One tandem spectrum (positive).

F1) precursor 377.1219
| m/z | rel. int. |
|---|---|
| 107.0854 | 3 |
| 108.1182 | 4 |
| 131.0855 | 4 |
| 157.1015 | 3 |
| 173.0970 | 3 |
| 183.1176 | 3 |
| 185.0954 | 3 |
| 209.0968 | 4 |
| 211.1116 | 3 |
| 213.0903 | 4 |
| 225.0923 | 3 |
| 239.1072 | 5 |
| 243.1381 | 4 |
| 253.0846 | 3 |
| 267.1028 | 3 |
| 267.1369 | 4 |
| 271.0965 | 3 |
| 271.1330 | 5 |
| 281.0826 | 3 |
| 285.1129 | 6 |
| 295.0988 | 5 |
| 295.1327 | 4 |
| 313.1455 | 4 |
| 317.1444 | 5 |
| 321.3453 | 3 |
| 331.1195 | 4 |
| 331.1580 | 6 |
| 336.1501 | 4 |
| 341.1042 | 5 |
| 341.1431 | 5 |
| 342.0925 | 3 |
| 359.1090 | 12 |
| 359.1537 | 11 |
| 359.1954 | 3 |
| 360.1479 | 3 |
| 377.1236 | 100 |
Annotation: Ion formula probably C19H21O8+. This ion alone may not settle the call. Retention 221 s.

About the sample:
Source given for the study: environmental samples
Acquired on: Q Exactive
Study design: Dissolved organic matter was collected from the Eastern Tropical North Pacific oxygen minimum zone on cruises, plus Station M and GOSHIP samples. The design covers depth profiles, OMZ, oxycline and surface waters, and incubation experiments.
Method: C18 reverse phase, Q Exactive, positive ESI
Extract: solid phase extraction (PPL), methanol
Material: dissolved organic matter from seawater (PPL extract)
Data set: Lab ETNP 2017 and 2018
Tags: DOM, marine metabolomes
